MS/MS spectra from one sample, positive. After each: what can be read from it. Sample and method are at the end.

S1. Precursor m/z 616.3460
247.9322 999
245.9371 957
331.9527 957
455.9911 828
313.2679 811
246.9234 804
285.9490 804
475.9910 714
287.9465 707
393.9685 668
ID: Ion formula probably C27H55NO12P+. A better scan would help confirm this. Much of the strong signal is not assigned to this ion. Retention 5.7 min.

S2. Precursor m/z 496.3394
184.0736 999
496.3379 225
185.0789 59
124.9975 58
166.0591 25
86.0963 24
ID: Ion formula C24H51NO7P+; adduct and structure open. A better scan would help confirm this. (p = 0.97). Retention 6.0 min.
Peaks: 496.3379 C24H51NO7P+ (precursor); 184.0736 C5H15NO4P+

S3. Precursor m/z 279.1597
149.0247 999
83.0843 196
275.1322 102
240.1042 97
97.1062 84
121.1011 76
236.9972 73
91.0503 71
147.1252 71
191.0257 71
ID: Ion formula C16H23O4+; adduct and structure open. A better scan would help confirm this. Retention 6.1 min.

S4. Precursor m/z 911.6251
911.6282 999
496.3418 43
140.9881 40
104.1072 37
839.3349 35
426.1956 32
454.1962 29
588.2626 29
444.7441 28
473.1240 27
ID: Ion formula C45H92NaO16+; adduct and structure open. Another ion of the same compound would help confirm this. Retention 6.2 min.

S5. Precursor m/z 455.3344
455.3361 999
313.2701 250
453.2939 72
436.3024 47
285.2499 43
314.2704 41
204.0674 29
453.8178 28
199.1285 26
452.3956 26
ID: Ion formula probably C24H48NaO6+. A better scan would help confirm this. Retention 6.4 min.

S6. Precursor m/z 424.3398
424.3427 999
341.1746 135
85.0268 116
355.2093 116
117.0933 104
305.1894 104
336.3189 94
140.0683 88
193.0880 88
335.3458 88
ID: Ion formula probably C25H46NO4+. A better scan would help confirm this. Retention 6.0 min.

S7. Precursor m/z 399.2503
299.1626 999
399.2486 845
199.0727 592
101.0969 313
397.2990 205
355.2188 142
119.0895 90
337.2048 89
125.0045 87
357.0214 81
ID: [M+H]+ of C18H39O7P; best candidate, uncertain: Tri(butoxyethyl)phosphate, CCCCOCCOP(=O)(OCCOCCCC)OCCOCCCC. (p = 0.58). Retention 6.0 min.
Peaks: 399.2486 C18H40O7P+ (precursor); 299.1626 C12H28O6P+; 199.0727 C6H16O5P+; 101.0969 C6H13O+
Candidates for C18H39O7P [M+H]+, with the chance of each: Tri(butoxyethyl)phosphate, CCCCOCCOP(=O)(OCCOCCCC)OCCOCCCC (0.68); tris[1-(2-methylpropoxy)ethyl] phosphate, CC(C)COC(C)OP(=O)(OC(C)OCC(C)C)OC(C)OCC(C)C (0.08); not listed (0.24)

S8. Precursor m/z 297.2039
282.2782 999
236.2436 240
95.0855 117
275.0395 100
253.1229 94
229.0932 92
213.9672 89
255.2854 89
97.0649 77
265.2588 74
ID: Ion formula probably C15H30NaO4+. Another ion of the same compound would help confirm this. Much of the strong signal is not assigned to this ion. Retention 5.6 min.

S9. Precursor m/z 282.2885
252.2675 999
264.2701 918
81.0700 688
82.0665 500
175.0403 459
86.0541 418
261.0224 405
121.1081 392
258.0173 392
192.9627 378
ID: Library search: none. No confident formula. Fragments with one fitting formula: 81.0700 C6H9+. Retention 5.6 min.

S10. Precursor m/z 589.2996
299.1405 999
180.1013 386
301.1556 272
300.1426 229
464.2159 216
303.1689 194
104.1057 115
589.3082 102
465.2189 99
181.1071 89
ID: Tentatively C=CC1=C(C)C(Cc2[nH]c(Cc3[nH]c(C=C4NC(=O)C(C)=C4CC)c(C)c3CCC(=O)O)c(CCC(=O)O)c2C)NC1=O or a related isomer (C33H40N4O6, [M+H]+). Likely class: Tetrapyrroles and derivatives. (p = 0.50). Retention 6.2 min.
Peaks: 589.3082 C33H41N4O6+ (precursor); 464.2159 C26H30N3O5+; 303.1689 C17H23N2O3+; 301.1556 C17H21N2O3+; 299.1405 C17H19N2O3+; 180.1013 C10H14NO2+

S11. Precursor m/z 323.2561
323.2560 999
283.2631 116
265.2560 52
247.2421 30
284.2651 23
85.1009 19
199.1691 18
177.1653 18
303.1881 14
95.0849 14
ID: Ion formula probably C18H36NaO3+. (p = 0.85). Retention 6.4 min.
Peaks: 323.2560 C18H36NaO3+ (precursor); 283.2631 C18H35O2+; 247.2421 C18H31+; 199.1691 C12H23O2+; 95.0849 C7H11+; 85.1009 C6H13+

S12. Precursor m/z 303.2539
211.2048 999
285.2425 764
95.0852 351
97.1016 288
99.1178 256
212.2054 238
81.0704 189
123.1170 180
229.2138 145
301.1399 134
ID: A weak lead: MG 14:0, C17H34O4, [M+H]+. A better scan would help confirm this. (p = 0.54). Retention 6.4 min.
Peaks: 285.2425 C17H33O3+; 211.2048 C14H27O+; 123.1170 C9H15+; 99.1178 C7H15+; 97.1016 C7H13+; 95.0852 C7H11+; 81.0704 C6H9+

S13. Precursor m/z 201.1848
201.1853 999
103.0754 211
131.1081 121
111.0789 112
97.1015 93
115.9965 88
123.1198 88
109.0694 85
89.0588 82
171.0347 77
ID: C12H25O2+; most likely C12H24O2 as [M+H]+. No structure assigned. Retention 6.1 min.

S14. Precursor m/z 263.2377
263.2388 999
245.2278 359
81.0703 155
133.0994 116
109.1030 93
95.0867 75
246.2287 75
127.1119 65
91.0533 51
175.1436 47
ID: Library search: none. No confident formula. Precursor loses H2O to 245.2278. Fragments with one fitting formula: 127.1119 C8H15O+, 81.0703 C6H9+. Retention 6.0 min.

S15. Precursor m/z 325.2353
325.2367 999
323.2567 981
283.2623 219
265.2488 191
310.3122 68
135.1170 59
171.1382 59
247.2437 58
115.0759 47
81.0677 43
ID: Ion formula C17H34NaO4+; adduct and structure open. Another ion of the same compound would help confirm this. Retention 6.4 min.

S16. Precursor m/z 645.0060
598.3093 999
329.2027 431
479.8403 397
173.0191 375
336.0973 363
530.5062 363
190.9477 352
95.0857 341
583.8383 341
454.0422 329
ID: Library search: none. No confident formula. Fragments with one fitting formula: 95.0857 C7H11+. Retention 5.6 min.

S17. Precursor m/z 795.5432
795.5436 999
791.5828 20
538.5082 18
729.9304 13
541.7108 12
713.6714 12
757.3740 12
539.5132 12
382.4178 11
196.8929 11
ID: Ion formula probably C39H80NaO14+. Another ion of the same compound would help confirm this. Retention 5.7 min.

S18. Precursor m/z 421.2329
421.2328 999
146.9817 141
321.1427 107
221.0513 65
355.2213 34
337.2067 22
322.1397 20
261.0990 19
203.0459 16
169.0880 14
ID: [M+Na]+ of C18H39O7P; best candidate, uncertain: Tri(butoxyethyl)phosphate, CCCCOCCOP(=O)(OCCOCCCC)OCCOCCCC. (p = 0.58). Retention 5.9 min.
Peaks: 421.2328 C18H39NaO7P+ (precursor); 321.1427 C12H27NaO6P+; 146.9817 C2H5NaO4P+
Candidates for C18H39O7P [M+Na]+, with the chance of each: Tri(butoxyethyl)phosphate, CCCCOCCOP(=O)(OCCOCCCC)OCCOCCCC (0.65); not listed (0.35)

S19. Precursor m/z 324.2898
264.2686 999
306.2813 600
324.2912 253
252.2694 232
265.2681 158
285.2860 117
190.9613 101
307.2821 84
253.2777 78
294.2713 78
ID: Ion formula C20H38NO2+; adduct and structure open. A better scan would help confirm this. (p = 0.96). Retention 6.2 min.
Peaks: 324.2912 C20H38NO2+ (precursor); 264.2686 C18H34N+; 252.2694 C17H34N+

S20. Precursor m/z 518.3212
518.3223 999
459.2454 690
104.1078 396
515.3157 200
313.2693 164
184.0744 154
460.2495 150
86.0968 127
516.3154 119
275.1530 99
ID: Ion formula C24H50NNaO7P+; adduct and structure open. A better scan would help confirm this. Retention 6.1 min.

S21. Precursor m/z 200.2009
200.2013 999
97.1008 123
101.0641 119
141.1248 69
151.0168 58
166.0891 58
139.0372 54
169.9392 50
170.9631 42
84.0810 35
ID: C12H26NO+; most likely C12H25NO as [M+H]+. No structure assigned. Retention 6.4 min.

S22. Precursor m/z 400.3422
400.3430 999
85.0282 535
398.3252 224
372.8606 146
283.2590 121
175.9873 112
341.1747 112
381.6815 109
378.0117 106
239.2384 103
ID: Ion formula C23H46NO4+; adduct and structure open. Retention 6.2 min.

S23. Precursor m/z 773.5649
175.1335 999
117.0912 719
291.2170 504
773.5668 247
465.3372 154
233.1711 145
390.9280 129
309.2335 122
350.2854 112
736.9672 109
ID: [M+H]+ of C39H80O14; best candidate, uncertain: CC(O)COC(C)COC(C)COC(C)COC(C)COC(C)COC(C)COC(C)COC(C)COC(C)COC(C)COC(C)COC(C)CO. A better scan would help confirm this. (p = 0.66). Retention 5.7 min.
Peaks: 773.5668 C39H81O14+ (precursor); 291.2170 C15H31O5+; 175.1335 C9H19O3+; 117.0912 C6H13O2+
Candidates for C39H80O14 [M+H]+, with the chance of each: CC(O)COC(C)COC(C)COC(C)COC(C)COC(C)COC(C)COC(C)COC(C)COC(C)COC(C)COC(C)COC(C)CO (0.66); not listed (0.34)

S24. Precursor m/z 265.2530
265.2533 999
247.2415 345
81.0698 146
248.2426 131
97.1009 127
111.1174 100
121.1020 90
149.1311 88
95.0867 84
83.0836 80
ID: Ion formula C18H33O+; adduct and structure open. (p = 1.00). Retention 6.3 min.
Peaks: 265.2533 C18H33O+ (precursor); 247.2415 C18H31+; 121.1020 C9H13+; 111.1174 C8H15+; 97.1009 C7H13+; 81.0698 C6H9+

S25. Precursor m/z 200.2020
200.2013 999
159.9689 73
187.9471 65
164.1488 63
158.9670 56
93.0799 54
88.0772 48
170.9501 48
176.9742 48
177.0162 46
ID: Ion formula probably C12H26NO+. A better scan would help confirm this. Retention 5.5 min.

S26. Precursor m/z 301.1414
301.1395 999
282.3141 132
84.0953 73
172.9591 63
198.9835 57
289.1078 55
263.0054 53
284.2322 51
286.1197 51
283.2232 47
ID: Ion formula probably C16H22NaO4+. A better scan would help confirm this. Retention 6.1 min.

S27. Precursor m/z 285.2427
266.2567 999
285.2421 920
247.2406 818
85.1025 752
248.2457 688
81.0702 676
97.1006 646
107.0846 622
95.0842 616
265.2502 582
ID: Ion formula C17H33O3+; adduct and structure open. A better scan would help confirm this. Retention 6.4 min.

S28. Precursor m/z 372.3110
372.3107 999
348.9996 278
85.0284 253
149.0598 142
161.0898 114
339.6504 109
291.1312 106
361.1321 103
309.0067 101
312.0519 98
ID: Ion formula C21H42NO4+; adduct and structure open. A better scan would help confirm this. Retention 5.6 min.

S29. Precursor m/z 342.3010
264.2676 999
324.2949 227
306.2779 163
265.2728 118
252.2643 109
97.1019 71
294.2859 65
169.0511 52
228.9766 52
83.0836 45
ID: A weak lead: Cer 20:1;O2, C20H39NO3, [M+H]+. A better scan would help confirm this. (p = 0.66). Retention 6.3 min.
Peaks: 306.2779 C20H36NO+; 264.2676 C18H34N+; 97.1019 C7H13+

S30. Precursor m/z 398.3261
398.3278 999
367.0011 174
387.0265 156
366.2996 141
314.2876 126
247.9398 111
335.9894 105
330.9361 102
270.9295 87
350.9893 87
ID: Ion formula probably C23H44NO4+. A better scan would help confirm this. Retention 5.9 min.

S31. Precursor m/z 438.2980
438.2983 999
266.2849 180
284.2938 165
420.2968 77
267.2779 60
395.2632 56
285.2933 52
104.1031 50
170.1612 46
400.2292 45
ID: Ion formula probably C23H45KNO4+. Another ion of the same compound would help confirm this. Retention 6.2 min.

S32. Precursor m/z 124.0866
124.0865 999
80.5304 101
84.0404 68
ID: Ion formula C6H10N3+; adduct and structure open. A better scan would help confirm this. Retention 6.2 min.

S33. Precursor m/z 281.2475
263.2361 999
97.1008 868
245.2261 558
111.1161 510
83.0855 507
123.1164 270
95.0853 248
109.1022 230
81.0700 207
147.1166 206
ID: C18H33O2+; most likely C18H32O2 as [M+H]+. No structure assigned. (p = 0.83). Retention 6.0 min.
Peaks: 263.2361 C18H31O+; 245.2261 C18H29+; 147.1166 C11H15+; 123.1164 C9H15+; 111.1161 C8H15+; 109.1022 C8H13+; 97.1008 C7H13+; 95.0853 C7H11+; 83.0855 C6H11+; 81.0700 C6H9+

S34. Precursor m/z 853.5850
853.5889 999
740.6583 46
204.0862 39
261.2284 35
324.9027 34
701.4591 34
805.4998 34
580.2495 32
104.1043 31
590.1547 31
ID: Ion formula C42H86NaO15+; adduct and structure open. Another ion of the same compound would help confirm this. Retention 5.9 min.

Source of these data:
Organism or sample type: Homo sapiens
Acquired on: impact
Extract: ethanol-water (9:1)
Time: day 12
Method: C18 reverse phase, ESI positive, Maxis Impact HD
Material: feces
Clinical group: healthy
Dataset: Malawi Legume Study
Repository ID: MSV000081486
